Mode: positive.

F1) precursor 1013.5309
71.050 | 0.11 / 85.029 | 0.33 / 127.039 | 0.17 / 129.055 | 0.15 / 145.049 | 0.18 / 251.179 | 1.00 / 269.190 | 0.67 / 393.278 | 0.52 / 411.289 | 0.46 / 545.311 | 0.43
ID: Likely formula C51H82O21 ([M+H-H2O]+, ion C51H81O20+). Likely class: Steroids and steroid derivatives. Confidence 0.89. RT 438 s.
Possible structures (probability): 0.10 Protodioscin, CC(CCC1(O)OC2CC3C4CC=C5CC(OC6OC(CO)C(OC7OC(C)C(O)C(O)C7O)C(O)C6OC6OC(C)C(O)C(O)C6O)CCC5(C)C4CCC3(C)C2C1C)COC1OC(CO)C(O)C(O)C1O as [M+H-2H2O]+ | 0.06 Chonglou Saponin VII, CC1CCC2(OC1)OC1CC3C4CC=C5CC(OC6OC(CO)C(OC7OC(C)C(OC8OC(C)C(O)C(O)C8O)C(O)C7O)C(O)C6OC6OC(C)C(O)C(O)C6O)CCC5(C)C4CCC3(C)C1(O)C2C as [M+H-H2O]+ | 0.84 none of these
Peaks: m/z 411.289 C27H39O3+ | m/z 393.278 C27H37O2+ | m/z 85.029 C4H5O2+ | m/z 71.050 C4H7O+

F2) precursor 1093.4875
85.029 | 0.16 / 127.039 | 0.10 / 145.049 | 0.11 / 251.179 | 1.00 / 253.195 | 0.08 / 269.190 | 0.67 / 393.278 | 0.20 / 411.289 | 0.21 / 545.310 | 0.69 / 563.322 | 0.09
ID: By mass alone: 85.029 C4H5O2+. Formula: undetermined. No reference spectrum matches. RT 439 s.

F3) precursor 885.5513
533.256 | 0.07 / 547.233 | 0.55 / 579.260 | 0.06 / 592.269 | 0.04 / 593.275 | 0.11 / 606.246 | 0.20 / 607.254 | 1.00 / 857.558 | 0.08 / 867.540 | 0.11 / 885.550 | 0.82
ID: Tentatively Pheophytin-b, C=Cc1c(C)c2cc3nc(c4c5[nH]c(cc6nc(cc1[nH]2)C(C=O)=C6CC)c(C)c5C(=O)C4C(=O)OC)C(CCC(=O)OCC=C(C)CCCC(C)CCCC(C)CCCC(C)C)C3C or a related isomer (C55H72N4O6, [M+H]+). Likely class: Tetrapyrroles and derivatives. A better scan would help confirm this. Confidence 0.61. RT 479 s.
Possible structures for C55H72N4O6 [M+H]+ (probability): 0.61 Pheophytin-b, C=Cc1c(C)c2cc3nc(c4c5[nH]c(cc6nc(cc1[nH]2)C(C=O)=C6CC)c(C)c5C(=O)C4C(=O)OC)C(CCC(=O)OCC=C(C)CCCC(C)CCCC(C)CCCC(C)C)C3C | 0.39 none of these
Peaks: m/z 885.550 precursor | m/z 867.540 C55H71N4O5+ | m/z 857.558 C54H73N4O5+ | m/z 607.254 C35H35N4O6+ | m/z 606.246 C35H34N4O6+• | m/z 593.275 C35H37N4O5+ | m/z 592.269 C37H38NO6+ | m/z 579.260 C34H35N4O5+ | m/z 547.233 C33H31N4O4+

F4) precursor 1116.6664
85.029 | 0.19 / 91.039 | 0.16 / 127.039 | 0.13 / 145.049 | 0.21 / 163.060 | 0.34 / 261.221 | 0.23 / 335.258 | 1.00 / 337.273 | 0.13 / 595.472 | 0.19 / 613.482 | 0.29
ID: By mass alone: 163.060 C6H11O5+, 91.039 C3H7O3+, 85.029 C4H5O2+. Possible markers: 163.060 (hexose oxonium). Formula: undetermined. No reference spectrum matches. RT 499 s.

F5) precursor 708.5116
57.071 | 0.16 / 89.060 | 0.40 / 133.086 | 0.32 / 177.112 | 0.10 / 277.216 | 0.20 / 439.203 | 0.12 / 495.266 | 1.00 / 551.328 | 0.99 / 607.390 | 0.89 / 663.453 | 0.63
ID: By mass alone: 133.086 C6H13O3+, 89.060 C4H9O2+. Possible markers: 133.086 (polyethylene glycol unit), 89.060 (polyethylene glycol unit). Formula: undetermined. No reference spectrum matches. RT 487 s.

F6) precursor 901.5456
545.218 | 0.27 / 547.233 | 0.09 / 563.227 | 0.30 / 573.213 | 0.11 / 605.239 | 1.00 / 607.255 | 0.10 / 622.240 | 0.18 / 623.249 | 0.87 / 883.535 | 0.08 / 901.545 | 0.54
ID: Tentative composition C55H73N4O7+. Confidence 0.64. RT 483 s.
Possible structures for C55H72N4O7 [M+H]+ (probability): 0.50 C=CC1=C(C)C2=NC1=CC1=NC(=C(CC)C1=CO)C=c1[nH]c3c(c1C)C(=O)C(O)(C(=O)OC)C=3C1=NC(=C2)C(C)C1CCC(=O)OCC=C(C)CCCC(C)CCCC(C)CCCC(C)C | 0.50 none of these
Peaks: m/z 901.545 precursor | m/z 883.535 C55H71N4O6+ | m/z 623.249 C35H35N4O7+ | m/z 607.255 C35H35N4O6+ | m/z 605.239 C35H33N4O6+ | m/z 573.213 C34H29N4O5+ | m/z 563.227 C33H31N4O5+ | m/z 547.233 C33H31N4O4+ | m/z 545.218 C33H29N4O4+

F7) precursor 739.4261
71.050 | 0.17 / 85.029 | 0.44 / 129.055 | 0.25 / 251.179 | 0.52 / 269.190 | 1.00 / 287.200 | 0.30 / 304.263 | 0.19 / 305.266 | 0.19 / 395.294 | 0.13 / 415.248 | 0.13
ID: Likely formula C39H62O13 ([M+H]+, ion C39H63O13+). Likely class: Steroids and steroid derivatives. Confidence 0.86. RT 432 s.
Peaks: m/z 415.248 C25H35O5+ | m/z 395.294 C27H39O2+ | m/z 85.029 C4H5O2+ | m/z 71.050 C4H7O+

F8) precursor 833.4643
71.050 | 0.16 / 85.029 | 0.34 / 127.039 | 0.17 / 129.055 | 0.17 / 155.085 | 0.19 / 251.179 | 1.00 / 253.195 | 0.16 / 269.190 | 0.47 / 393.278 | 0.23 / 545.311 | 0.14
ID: By mass alone: 155.085 C12H11+, 85.029 C4H5O2+. Formula: undetermined. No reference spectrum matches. RT 437 s.

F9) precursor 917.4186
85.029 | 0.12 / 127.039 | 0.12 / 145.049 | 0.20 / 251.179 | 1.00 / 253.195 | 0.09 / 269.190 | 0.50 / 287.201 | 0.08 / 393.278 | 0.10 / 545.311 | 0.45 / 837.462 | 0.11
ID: Precursor loses SO3 to 837.462. By mass alone: 85.029 C4H5O2+. Formula: undetermined. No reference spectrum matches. RT 427 s.

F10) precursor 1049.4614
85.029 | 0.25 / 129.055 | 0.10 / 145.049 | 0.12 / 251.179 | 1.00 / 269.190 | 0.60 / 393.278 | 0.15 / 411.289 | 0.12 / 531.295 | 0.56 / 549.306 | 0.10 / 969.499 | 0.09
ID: By mass alone: 85.029 C4H5O2+. Formula: undetermined. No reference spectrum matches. RT 430 s.

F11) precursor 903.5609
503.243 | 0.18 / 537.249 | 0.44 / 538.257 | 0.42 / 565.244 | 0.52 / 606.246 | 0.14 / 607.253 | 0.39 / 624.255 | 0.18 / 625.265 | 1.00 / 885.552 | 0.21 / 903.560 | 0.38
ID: Tentatively C=Cc1c(C)c2cc3nc(c4c5nc(cc6[nH]c(cc1[nH]2)c(C)c6CC)C(C)=C5C(=O)OC4(O)C(=O)OC)C(CCC(=O)OCC=C(C)CCCC(C)CCCC(C)CCCC(C)C)C3C or a related isomer (C55H74N4O7, [M+H]+). Likely class: Tetrapyrroles and derivatives. Confidence 0.63. RT 466 s.
Possible structures for C55H74N4O7 [M+H]+ (probability): 0.63 C=Cc1c(C)c2cc3nc(c4c5nc(cc6[nH]c(cc1[nH]2)c(C)c6CC)C(C)=C5C(=O)OC4(O)C(=O)OC)C(CCC(=O)OCC=C(C)CCCC(C)CCCC(C)CCCC(C)C)C3C | 0.37 none of these
Peaks: m/z 903.560 precursor | m/z 885.552 C55H73N4O6+ | m/z 625.265 C35H37N4O7+ | m/z 606.246 C35H34N4O6+• | m/z 565.244 C33H33N4O5+ | m/z 538.257 C32H34N4O4+• | m/z 537.249 C32H33N4O4+

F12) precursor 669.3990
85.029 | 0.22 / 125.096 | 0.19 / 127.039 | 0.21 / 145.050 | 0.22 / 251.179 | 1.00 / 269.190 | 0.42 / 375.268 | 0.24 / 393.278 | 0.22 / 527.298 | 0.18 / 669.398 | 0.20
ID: Tentative composition C39H57O9+. A better scan would help confirm this. Confidence 0.76. RT 427 s.
Peaks: m/z 669.398 precursor | m/z 393.278 C27H37O2+ | m/z 375.268 C27H35O+ | m/z 125.096 C8H13O+ | m/z 85.029 C4H5O2+

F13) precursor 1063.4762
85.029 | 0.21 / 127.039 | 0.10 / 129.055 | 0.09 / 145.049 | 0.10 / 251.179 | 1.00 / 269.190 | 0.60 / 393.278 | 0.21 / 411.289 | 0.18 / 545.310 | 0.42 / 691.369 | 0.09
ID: By mass alone: 85.029 C4H5O2+. Formula: undetermined. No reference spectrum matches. RT 428 s.

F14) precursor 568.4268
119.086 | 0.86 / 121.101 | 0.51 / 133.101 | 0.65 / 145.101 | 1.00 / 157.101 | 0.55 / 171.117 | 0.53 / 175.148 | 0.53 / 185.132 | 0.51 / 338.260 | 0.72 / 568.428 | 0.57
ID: By mass alone: 171.117 C13H15+, 157.101 C12H13+, 145.101 C11H13+, 133.101 C10H13+, 121.101 C9H13+, 119.086 C9H11+. Formula candidates: C36H59NO2P+ (score 0.16, explains 100%). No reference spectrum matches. RT 485 s.

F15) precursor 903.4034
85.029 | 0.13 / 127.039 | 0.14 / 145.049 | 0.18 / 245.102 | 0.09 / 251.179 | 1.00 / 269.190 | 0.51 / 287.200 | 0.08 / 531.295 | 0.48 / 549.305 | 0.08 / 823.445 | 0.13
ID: Formula: undetermined. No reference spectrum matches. RT 417 s.

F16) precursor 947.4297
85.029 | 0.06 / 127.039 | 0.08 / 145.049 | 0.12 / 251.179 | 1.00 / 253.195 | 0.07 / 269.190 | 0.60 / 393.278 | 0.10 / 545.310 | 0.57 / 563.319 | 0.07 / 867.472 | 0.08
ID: By mass alone: 85.029 C4H5O2+. Formula: undetermined. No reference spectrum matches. RT 438 s.

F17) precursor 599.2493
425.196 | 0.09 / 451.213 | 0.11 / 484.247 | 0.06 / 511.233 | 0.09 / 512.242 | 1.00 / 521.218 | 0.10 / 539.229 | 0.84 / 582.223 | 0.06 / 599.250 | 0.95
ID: Precursor loses C2H4O2 to 539.229. Formula candidates: C33H35N4O7+ (score 0.79, explains 97%). The first would be C33H34N4O7 as [M+H]+. If C33H35N4O7+: main product ions: 582.223 C33H32N3O7+, 539.229 C31H31N4O5+, 521.218 C31H29N4O4+, 511.233 C30H31N4O4+, 451.213 C28H27N4O2+. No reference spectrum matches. RT 477 s.

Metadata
Species: Arisaema triphyllum
Instrument: Orbitrap Fusion
Material: flower
Setting: botanical garden, adult live plants
Data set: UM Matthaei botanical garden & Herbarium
Tags: Plant peptides
MassIVE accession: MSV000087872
